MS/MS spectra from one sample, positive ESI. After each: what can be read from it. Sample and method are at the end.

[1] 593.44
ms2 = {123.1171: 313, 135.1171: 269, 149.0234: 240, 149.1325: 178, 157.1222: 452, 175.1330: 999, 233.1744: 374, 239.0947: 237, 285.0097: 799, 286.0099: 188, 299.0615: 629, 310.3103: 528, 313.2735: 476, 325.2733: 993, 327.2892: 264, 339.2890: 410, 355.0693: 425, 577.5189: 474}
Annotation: Low-mass fragments fit 149.1325 C11H17+, 135.1171 C10H15+, 123.1171 C9H15+. Formula: undetermined. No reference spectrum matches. Elutes at 3724 s.

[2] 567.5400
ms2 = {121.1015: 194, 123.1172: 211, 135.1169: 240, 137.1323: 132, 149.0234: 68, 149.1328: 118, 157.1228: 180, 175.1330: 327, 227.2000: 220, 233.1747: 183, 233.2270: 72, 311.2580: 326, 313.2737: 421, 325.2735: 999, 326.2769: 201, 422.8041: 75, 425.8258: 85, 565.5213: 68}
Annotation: Low-mass fragments fit 157.1228 C9H17O2+, 149.1328 C11H17+, 135.1169 C10H15+, 123.1172 C9H15+, 121.1015 C9H13+. Formula: undetermined. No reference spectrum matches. Elutes at 3724 s.

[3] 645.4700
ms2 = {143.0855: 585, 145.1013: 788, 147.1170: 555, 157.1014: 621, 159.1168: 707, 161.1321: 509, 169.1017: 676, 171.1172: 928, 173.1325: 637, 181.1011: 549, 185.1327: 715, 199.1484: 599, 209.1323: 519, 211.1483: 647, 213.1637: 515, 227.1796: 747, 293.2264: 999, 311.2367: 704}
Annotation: Low-mass fragments fit 171.1172 C13H15+, 169.1017 C13H13+, 157.1014 C12H13+, 147.1170 C11H15+, 145.1013 C11H13+. Formula: undetermined. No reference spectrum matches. Elutes at 3725 s.

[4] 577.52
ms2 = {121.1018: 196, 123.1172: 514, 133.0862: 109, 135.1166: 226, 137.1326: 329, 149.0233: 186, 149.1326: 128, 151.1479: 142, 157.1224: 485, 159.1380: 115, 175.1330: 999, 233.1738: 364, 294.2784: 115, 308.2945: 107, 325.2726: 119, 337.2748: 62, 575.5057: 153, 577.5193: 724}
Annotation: Low-mass fragments fit 149.1326 C11H17+, 137.1326 C10H17+, 123.1172 C9H15+, 121.1018 C9H13+. Formula: undetermined. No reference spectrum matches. Elutes at 3725 s.

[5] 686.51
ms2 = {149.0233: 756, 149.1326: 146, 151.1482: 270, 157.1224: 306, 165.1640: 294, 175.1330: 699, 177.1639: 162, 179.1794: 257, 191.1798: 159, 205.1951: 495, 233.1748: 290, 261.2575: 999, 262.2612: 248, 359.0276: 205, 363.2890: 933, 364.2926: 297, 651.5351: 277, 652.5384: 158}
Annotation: Low-mass fragments fit 165.1640 C12H21+, 151.1482 C11H19+, 149.1326 C11H17+. Formula: undetermined. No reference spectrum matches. Elutes at 3727 s.

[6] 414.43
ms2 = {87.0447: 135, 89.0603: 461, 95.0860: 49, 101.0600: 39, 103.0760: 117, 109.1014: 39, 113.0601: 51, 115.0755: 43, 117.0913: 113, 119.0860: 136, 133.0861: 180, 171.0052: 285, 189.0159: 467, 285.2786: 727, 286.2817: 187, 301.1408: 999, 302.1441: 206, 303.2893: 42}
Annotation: Low-mass fragments fit 119.0860 C9H11+, 117.0913 C6H13O2+, 113.0601 C6H9O2+, 103.0760 C5H11O2+, 89.0603 C4H9O2+, 87.0447 C4H7O2+. Possible markers: 89.0603 (polyethylene glycol unit). Formula: undetermined. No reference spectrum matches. Elutes at 3727 s.

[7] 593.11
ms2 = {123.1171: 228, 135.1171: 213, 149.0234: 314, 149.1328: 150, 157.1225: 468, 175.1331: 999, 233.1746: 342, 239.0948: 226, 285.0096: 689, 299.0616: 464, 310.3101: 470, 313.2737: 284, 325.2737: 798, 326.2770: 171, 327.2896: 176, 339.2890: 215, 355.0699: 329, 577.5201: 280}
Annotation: Low-mass fragments fit 149.1328 C11H17+, 135.1171 C10H15+, 123.1171 C9H15+. Formula: undetermined. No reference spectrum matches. Elutes at 3727 s.

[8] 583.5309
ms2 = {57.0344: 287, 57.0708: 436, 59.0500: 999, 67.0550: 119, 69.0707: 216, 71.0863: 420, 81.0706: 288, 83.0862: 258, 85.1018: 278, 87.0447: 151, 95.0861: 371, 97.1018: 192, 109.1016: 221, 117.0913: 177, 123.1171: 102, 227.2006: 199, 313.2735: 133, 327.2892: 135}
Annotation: Low-mass fragments fit 123.1171 C9H15+, 117.0913 C6H13O2+, 109.1016 C8H13+, 97.1018 C7H13+, 95.0861 C7H11+, 87.0447 C4H7O2+, 85.1018 C6H13+, 83.0862 C6H11+, 81.0706 C6H9+, 71.0863 C5H11+, 69.0707 C5H9+, 67.0550 C5H7+, 59.0500 C3H7O+. Formula: undetermined. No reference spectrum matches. Elutes at 3728 s.

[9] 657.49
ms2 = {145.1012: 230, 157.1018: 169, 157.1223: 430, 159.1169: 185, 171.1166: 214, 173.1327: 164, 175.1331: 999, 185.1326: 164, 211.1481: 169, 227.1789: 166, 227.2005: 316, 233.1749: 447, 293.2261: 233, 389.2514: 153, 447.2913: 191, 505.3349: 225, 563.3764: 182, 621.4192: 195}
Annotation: Low-mass fragments fit 173.1327 C13H17+, 157.1018 C12H13+. Formula: undetermined. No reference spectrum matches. Elutes at 3730 s.

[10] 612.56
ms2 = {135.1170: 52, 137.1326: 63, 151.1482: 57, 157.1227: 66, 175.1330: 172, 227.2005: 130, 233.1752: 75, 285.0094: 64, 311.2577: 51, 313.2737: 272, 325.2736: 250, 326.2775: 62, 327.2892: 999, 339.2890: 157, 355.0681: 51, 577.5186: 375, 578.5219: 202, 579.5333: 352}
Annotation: Low-mass fragments fit 157.1227 C9H17O2+, 151.1482 C11H19+, 137.1326 C10H17+, 135.1170 C10H15+. Formula: undetermined. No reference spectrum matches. Elutes at 3731 s.

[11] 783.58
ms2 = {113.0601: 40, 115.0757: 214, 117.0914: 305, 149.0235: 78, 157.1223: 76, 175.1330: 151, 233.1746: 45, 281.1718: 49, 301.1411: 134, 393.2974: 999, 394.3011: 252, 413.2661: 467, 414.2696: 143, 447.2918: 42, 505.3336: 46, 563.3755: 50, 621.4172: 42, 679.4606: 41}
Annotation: Low-mass fragments fit 117.0914 C6H13O2+, 115.0757 C6H11O2+. Formula: undetermined. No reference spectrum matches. Elutes at 3731 s.

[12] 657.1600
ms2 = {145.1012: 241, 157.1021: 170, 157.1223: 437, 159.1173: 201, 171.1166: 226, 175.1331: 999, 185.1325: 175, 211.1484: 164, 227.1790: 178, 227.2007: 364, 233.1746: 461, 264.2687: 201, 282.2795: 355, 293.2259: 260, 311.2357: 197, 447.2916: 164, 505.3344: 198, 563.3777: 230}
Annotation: Low-mass fragments fit 159.1173 C12H15+, 157.1021 C12H13+. Formula: undetermined. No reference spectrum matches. Elutes at 3732 s.

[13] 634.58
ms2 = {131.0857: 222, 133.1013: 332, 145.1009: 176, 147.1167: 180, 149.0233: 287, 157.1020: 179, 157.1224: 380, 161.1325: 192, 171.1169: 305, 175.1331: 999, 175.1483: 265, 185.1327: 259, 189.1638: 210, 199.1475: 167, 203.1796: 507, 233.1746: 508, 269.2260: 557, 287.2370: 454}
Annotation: Low-mass fragments fit 171.1169 C13H15+, 157.1020 C12H13+, 131.0857 C10H11+. Formula: undetermined. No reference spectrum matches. Elutes at 3732 s.

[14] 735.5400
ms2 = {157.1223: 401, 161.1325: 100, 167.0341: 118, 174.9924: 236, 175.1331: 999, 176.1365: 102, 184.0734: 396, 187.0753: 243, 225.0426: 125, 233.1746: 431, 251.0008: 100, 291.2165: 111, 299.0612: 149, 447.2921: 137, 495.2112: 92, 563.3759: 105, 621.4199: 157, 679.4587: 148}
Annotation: Formula: undetermined. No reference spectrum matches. Elutes at 3732 s.

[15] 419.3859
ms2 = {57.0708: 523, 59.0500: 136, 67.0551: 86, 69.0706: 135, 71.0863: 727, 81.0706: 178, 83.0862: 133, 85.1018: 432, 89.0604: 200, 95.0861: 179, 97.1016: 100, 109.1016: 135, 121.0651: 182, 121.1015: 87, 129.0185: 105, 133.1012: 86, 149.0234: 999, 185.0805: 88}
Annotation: Low-mass fragments fit 121.1015 C9H13+, 121.0651 C8H9O+, 109.1016 C8H13+, 97.1016 C7H13+, 95.0861 C7H11+, 89.0604 C4H9O2+, 85.1018 C6H13+, 83.0862 C6H11+, 81.0706 C6H9+, 71.0863 C5H11+, 69.0706 C5H9+, 67.0551 C5H7+, 59.0500 C3H7O+. Possible markers: 89.0604 (polyethylene glycol unit). Formula: undetermined. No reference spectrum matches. Elutes at 3733 s.

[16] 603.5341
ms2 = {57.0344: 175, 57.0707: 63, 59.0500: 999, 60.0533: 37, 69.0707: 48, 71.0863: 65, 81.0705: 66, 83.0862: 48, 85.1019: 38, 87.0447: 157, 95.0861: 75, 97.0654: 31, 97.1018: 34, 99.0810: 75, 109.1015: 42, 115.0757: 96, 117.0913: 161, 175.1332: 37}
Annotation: Low-mass fragments fit 117.0913 C6H13O2+, 115.0757 C6H11O2+, 99.0810 C6H11O+, 95.0861 C7H11+, 87.0447 C4H7O2+, 81.0705 C6H9+, 71.0863 C5H11+, 59.0500 C3H7O+. Formula: undetermined. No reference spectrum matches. Elutes at 3734 s.

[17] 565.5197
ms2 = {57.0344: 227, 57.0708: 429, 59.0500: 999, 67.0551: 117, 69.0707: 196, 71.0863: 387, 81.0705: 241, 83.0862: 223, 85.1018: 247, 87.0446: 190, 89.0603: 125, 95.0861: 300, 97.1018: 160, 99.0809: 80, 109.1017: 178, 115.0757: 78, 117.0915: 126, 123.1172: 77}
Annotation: Low-mass fragments fit 123.1172 C9H15+, 117.0915 C6H13O2+, 115.0757 C6H11O2+, 109.1017 C8H13+, 99.0809 C6H11O+, 97.1018 C7H13+, 95.0861 C7H11+, 89.0603 C4H9O2+, 87.0446 C4H7O2+, 85.1018 C6H13+, 83.0862 C6H11+, 81.0705 C6H9+, 71.0863 C5H11+, 69.0707 C5H9+, 67.0551 C5H7+, 59.0500 C3H7O+. Formula: undetermined. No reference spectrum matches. Elutes at 3735 s.

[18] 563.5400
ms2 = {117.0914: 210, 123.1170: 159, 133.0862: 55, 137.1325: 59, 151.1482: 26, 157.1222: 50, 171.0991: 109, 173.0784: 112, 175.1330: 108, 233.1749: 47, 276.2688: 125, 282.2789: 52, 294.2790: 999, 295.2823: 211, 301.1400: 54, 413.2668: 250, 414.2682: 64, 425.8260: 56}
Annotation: Low-mass fragments fit 137.1325 C10H17+, 123.1170 C9H15+, 117.0914 C6H13O2+. Formula: undetermined. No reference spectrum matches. Elutes at 3735 s.

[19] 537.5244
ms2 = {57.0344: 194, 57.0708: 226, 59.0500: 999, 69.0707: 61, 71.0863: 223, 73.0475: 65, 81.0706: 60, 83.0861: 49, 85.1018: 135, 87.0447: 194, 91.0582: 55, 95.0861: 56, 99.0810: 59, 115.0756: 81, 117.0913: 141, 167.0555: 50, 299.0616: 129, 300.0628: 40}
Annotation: Low-mass fragments fit 117.0913 C6H13O2+, 115.0756 C6H11O2+, 99.0810 C6H11O+, 95.0861 C7H11+, 87.0447 C4H7O2+, 85.1018 C6H13+, 81.0706 C6H9+, 71.0863 C5H11+, 69.0707 C5H9+, 59.0500 C3H7O+. Formula: undetermined. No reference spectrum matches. Elutes at 3735 s.

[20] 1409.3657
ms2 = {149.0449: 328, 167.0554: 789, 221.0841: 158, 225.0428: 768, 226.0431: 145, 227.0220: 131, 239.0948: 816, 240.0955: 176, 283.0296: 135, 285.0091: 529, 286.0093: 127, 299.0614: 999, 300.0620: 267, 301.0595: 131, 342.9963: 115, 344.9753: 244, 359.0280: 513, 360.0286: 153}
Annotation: Likely siloxane background ion. Confidence 0.95. Elutes at 3736 s.

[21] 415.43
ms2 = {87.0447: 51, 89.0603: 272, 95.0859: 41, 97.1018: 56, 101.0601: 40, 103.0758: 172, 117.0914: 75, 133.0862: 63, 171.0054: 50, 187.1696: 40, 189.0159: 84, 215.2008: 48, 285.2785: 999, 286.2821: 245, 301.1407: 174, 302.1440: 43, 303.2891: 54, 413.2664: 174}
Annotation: Low-mass fragments fit 117.0914 C6H13O2+, 103.0758 C5H11O2+, 97.1018 C7H13+, 89.0603 C4H9O2+, 87.0447 C4H7O2+. Possible markers: 89.0603 (polyethylene glycol unit). Formula: undetermined. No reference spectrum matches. Elutes at 3736 s.

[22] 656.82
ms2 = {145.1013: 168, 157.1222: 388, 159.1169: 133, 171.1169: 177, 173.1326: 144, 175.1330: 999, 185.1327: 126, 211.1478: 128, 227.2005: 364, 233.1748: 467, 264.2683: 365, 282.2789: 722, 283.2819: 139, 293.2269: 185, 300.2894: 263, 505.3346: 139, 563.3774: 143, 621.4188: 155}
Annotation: Low-mass fragments fit 173.1326 C13H17+, 159.1169 C12H15+, 145.1013 C11H13+. Formula: undetermined. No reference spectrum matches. Elutes at 3737 s.

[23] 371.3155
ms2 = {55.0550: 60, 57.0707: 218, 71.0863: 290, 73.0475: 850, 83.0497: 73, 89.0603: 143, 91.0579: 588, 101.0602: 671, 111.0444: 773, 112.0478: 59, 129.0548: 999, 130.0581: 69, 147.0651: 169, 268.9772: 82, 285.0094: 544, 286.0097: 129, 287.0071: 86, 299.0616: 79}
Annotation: Low-mass fragments fit 129.0548 C6H9O3+, 111.0444 C6H7O2+, 101.0602 C5H9O2+, 89.0603 C4H9O2+, 83.0497 C5H7O+, 71.0863 C5H11+, 57.0707 C4H9+, 55.0550 C4H7+. Formula: undetermined. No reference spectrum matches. Elutes at 3737 s.

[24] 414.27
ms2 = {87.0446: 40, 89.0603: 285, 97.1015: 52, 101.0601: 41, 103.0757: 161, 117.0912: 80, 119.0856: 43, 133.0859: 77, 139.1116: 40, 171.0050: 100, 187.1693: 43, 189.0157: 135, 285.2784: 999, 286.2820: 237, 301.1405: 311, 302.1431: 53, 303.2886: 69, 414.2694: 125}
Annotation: Low-mass fragments fit 117.0912 C6H13O2+, 103.0757 C5H11O2+, 97.1015 C7H13+, 89.0603 C4H9O2+. Possible markers: 89.0603 (polyethylene glycol unit). Formula: undetermined. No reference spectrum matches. Elutes at 3737 s.

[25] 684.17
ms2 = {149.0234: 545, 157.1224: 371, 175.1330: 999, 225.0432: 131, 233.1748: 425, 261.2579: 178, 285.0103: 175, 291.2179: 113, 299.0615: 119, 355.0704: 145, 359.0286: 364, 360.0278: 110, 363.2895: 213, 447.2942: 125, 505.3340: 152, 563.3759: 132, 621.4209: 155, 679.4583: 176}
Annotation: Formula: undetermined. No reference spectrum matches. Elutes at 3739 s.

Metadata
Species: Entotheonella (enriched from Theonella swinhoei)
Instrument: Q Exactive
Preparation in this study: Whole sponge extracts and extracts of Entotheonella-enriched cell fractions from differential centrifugation; UPLC-MS/MS or nanoLC-MS/MS on a Q Exactive.
Study: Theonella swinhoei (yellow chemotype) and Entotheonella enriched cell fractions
